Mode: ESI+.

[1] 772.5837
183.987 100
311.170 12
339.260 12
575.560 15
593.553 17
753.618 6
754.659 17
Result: Best ion formula, uncertain: C43H83NO8P+. A better scan would help confirm this. Retention time: 20.7 min.

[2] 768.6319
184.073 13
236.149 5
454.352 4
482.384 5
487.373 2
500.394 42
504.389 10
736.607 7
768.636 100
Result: Mass differences fit CH4O to 736.607. Best ion formula, uncertain: C45H86NO8+. Retention time: 20.7 min.

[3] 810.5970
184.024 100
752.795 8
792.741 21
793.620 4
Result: Likely the lipid PC 38:4 (C46H84NO8P, [M+H]+). Retention time: 20.6 min.

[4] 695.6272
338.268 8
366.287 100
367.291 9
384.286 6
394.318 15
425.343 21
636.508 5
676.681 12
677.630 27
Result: Candidate ion formulas, none certain: C42H83N2O5+ 0.51. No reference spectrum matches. Retention time: 20.5 min.

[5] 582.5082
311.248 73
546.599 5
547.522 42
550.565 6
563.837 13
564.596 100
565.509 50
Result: Composition C35H68NO5+; not identified further. A better scan would help confirm this. Retention time: 21.1 min.

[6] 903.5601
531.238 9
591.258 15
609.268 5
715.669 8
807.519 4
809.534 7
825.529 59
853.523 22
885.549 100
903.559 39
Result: Mass differences fit H2O to 885.549. Likely formula C55H74N4O7 ([M+H]+, ion C55H75N4O7+). Retention time: 21.1 min.

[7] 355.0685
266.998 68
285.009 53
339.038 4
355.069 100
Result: Reads as siloxane background ion. Retention time: 20.8 min.

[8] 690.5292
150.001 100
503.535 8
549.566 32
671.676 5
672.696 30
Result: Reads as inorganic or metal-containing ion. A better scan would help confirm this. Retention time: 21.0 min.

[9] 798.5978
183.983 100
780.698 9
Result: Best ion formula, uncertain: C45H85NO8P+. A better scan would help confirm this. Some main peaks are unassigned, so the spectrum may be mixed. Retention time: 21.1 min.

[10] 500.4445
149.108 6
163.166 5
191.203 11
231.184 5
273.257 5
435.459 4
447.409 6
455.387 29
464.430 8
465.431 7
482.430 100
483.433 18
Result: Mass differences fit C2H7N to 455.387. Best ion formula, uncertain: C33H58NO2+. Retention time: 20.7 min.

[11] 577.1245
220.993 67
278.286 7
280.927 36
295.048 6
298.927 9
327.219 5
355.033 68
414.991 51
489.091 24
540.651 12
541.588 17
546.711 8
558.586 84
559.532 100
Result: Reads as siloxane background ion. A better scan would help confirm this. Retention time: 20.9 min.

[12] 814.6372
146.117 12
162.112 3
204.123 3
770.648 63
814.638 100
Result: Mass differences fit CO2 to 770.648. Fragments with one fitting formula: 146.117 C7H16NO2+. Formula: undetermined. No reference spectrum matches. Retention time: 20.9 min.

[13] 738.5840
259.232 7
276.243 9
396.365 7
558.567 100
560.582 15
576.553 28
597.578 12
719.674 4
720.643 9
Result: Composition C43H80NO8+; not identified further. A better scan would help confirm this. Retention time: 20.6 min.

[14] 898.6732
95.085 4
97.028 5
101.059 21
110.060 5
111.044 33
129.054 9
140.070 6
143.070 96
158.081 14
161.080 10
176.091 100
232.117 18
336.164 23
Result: Fragments with one fitting formula: 158.081 C7H12NO3+, 143.070 C7H11O3+, 140.070 C7H10NO2+, 129.054 C6H9O3+. Formula: undetermined. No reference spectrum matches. Retention time: 20.7 min.

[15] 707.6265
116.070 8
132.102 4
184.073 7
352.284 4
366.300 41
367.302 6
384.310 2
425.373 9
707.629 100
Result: Fragments with one fitting formula: 132.102 C6H14NO2+, 116.070 C5H10NO2+. Candidate ion formulas, none certain: C43H83N2O5+ 0.61. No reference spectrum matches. Retention time: 20.6 min.

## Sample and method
Source given for the study: soil microbial community
Acquired on: LTQ Orbitrap Velos Pro
Study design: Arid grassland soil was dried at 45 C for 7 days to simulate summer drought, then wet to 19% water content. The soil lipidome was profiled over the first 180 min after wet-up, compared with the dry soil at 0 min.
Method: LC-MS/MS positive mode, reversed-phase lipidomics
Time: 30 min after wet-up
Treatment: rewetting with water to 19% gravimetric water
Material: arid grassland soil
Project: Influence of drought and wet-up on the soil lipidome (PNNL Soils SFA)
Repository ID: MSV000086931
